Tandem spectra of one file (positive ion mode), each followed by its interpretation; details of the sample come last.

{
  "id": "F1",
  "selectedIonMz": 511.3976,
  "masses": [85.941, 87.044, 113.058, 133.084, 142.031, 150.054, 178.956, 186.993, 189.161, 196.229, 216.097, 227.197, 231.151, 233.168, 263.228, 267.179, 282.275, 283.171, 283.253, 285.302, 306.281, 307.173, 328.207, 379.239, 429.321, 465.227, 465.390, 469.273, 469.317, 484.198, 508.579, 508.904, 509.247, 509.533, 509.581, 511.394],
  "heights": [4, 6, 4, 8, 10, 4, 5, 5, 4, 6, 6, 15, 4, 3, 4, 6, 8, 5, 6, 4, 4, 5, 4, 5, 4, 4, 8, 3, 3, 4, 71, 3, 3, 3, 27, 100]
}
Tentative composition C28H56NaO6+. A better scan would help confirm this. Much of the strong signal is not assigned to this ion. Retention time: 8.7 min.

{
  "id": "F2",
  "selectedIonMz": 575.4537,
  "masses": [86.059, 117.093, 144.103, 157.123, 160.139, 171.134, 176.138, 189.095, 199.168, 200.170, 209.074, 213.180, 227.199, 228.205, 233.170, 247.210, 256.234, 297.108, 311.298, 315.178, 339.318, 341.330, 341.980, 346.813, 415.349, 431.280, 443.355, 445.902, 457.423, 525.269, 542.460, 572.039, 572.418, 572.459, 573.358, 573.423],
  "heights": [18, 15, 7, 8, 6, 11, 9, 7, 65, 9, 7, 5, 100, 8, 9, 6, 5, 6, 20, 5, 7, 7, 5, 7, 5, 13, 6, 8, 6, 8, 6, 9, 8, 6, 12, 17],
  "assignment": ["", "", "", "", "", "", "", "", "C12H23O2+", "", "", "", "C14H27O2+", "", "", "", "", "", "", "C16H27O6+", "", "", "", "", "", "", "", "", "C28H57O4+", "", "", "", "", "", "", ""]
}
Tentative composition C32H63O8+. A better scan would help confirm this. Estimated probability 0.82. Retention time: 8.7 min.

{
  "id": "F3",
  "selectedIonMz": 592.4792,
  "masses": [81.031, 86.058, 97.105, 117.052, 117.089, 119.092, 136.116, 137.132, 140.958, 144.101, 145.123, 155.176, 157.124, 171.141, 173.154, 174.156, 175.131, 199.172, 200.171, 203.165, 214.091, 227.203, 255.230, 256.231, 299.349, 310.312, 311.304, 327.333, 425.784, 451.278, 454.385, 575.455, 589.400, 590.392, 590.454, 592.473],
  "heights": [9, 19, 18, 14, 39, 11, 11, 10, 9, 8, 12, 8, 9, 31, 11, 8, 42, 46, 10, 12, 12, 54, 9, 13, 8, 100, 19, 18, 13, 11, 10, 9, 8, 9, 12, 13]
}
Tentative composition C32H66NO8+. A better scan would help confirm this. Much of the strong signal is not assigned to this ion. Retention time: 8.7 min.

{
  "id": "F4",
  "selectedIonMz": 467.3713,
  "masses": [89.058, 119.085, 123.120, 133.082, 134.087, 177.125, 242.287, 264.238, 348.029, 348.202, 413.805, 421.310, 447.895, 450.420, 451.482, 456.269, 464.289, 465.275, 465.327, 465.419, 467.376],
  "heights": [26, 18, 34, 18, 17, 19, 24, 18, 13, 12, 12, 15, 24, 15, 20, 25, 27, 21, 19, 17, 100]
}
Tentative composition C26H52NaO5+. Another ion of the same compound would help confirm this. Retention time: 8.7 min.

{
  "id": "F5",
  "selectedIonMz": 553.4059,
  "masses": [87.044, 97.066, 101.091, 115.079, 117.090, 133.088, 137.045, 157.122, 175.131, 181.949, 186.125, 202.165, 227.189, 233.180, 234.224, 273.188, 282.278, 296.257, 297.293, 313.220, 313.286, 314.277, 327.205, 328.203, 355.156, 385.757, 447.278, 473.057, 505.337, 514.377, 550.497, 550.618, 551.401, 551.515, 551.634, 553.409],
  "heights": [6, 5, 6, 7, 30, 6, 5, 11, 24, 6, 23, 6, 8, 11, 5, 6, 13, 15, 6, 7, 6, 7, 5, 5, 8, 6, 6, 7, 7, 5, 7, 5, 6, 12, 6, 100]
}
Low-mass fragments fit 157.122 C9H17O2+, 137.045 C5H5N4O+, 87.044 C4H7O2+. No formula scored well. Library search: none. Retention time: 8.8 min.

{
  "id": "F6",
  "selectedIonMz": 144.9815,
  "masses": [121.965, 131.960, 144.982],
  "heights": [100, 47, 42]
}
Likely inorganic or metal-containing ion. Estimated probability 0.80. Retention time: 8.8 min.

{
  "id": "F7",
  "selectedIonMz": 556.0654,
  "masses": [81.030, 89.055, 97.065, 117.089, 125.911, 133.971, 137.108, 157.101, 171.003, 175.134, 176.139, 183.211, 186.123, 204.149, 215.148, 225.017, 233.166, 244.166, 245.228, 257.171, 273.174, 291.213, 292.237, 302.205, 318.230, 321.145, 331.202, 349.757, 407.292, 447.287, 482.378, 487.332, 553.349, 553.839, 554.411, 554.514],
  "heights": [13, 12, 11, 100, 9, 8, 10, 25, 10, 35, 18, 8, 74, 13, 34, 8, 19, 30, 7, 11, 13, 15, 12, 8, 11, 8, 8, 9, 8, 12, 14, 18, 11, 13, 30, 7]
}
Low-mass fragments fit 157.101 C12H13+, 97.065 C6H9O+. No formula scored well. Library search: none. Retention time: 8.8 min.

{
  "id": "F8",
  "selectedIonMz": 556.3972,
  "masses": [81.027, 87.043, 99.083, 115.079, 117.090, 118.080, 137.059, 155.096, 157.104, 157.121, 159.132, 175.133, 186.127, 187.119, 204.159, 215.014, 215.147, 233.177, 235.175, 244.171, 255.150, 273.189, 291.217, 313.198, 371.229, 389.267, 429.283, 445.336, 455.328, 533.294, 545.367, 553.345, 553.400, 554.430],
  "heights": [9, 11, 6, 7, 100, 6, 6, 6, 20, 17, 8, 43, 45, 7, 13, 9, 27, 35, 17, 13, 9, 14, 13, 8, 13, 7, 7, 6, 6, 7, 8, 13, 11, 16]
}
Tentative composition C34H54NO5+. A better scan would help confirm this. Retention time: 8.8 min.

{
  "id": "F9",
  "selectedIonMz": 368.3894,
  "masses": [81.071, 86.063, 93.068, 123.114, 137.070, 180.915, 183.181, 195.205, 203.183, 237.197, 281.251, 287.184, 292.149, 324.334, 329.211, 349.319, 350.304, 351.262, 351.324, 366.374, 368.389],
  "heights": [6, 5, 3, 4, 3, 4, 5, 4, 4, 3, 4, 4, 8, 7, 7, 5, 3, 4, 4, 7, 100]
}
Tentative composition C24H50NO+. A better scan would help confirm this. Retention time: 8.9 min.

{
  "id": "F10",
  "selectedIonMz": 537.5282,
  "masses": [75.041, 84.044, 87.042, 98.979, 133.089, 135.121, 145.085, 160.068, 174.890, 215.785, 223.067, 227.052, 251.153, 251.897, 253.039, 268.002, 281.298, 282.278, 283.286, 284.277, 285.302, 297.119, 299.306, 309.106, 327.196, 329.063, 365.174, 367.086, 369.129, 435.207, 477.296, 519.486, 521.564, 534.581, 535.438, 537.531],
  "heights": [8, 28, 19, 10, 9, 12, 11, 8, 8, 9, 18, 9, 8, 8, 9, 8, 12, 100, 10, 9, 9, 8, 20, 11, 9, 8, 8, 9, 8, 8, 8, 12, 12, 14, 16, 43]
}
Low-mass fragments fit 145.085 C7H13O3+, 84.044 C4H6NO+. Often a marker: 84.044 (glutamate or glutamine fragment); isomers are possible. No formula scored well. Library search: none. Retention time: 8.9 min.

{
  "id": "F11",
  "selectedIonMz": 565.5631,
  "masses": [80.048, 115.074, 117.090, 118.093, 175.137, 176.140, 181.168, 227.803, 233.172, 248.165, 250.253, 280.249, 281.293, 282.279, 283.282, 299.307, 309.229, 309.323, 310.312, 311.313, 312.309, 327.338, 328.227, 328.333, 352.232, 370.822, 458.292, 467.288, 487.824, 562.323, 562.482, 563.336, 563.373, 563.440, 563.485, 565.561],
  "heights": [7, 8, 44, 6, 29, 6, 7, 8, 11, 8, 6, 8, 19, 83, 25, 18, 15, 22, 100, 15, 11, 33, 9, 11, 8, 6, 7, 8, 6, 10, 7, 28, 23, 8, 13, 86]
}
Tentative composition C36H73N2O2+. A better scan would help confirm this. Retention time: 9.0 min.

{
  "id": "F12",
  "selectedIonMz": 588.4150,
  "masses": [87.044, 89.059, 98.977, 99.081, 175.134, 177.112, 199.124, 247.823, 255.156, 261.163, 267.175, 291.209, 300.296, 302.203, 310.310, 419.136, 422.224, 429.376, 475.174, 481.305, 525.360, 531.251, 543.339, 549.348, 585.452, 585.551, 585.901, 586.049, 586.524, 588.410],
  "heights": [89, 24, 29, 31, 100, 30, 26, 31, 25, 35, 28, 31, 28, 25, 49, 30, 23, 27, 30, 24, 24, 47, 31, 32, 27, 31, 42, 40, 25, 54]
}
Low-mass fragments fit 89.059 C4H9O2+, 87.044 C4H7O2+. Often a marker: 89.059 (polyethylene glycol unit); isomers are possible. No formula scored well. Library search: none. Retention time: 9.0 min.

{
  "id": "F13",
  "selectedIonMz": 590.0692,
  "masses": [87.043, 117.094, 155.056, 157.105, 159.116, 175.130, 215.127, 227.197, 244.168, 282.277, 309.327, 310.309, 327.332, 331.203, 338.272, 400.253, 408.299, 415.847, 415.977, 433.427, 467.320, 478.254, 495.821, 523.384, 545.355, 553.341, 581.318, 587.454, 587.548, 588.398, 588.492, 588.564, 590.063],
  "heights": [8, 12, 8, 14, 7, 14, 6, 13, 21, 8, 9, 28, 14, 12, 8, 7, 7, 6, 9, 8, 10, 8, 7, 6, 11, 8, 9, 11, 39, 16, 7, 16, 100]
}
Likely inorganic or metal-containing ion. A better scan would help confirm this. Estimated probability 0.65. Retention time: 9.0 min.

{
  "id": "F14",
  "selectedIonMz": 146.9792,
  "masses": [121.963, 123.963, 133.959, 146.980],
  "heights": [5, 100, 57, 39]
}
Likely inorganic or metal-containing ion. Estimated probability 0.80. Retention time: 9.0 min.

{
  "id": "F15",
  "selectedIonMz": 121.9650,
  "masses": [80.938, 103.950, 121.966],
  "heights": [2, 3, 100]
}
Likely inorganic or metal-containing ion. A better scan would help confirm this. Estimated probability 0.75. Retention time: 9.0 min.

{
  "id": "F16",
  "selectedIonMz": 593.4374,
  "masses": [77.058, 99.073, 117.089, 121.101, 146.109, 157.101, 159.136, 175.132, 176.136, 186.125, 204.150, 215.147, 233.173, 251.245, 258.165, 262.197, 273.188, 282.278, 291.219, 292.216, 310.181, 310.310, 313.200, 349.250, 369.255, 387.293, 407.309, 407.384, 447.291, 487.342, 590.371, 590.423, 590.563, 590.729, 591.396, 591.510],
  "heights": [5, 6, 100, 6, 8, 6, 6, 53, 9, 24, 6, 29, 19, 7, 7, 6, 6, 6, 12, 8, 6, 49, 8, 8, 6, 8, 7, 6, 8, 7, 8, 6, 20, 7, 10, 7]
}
Tentative composition C30H61N2O9+. A better scan would help confirm this. Retention time: 9.2 min.

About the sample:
Source: Homo sapiens
Mass spectrometer: maXis
Study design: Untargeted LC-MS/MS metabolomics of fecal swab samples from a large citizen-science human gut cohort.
Material: feces
Extract: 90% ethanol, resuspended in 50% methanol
Clinical group: unhealthy (not otherwise specified)
Dataset: AmericanGut3K dataset
Accession: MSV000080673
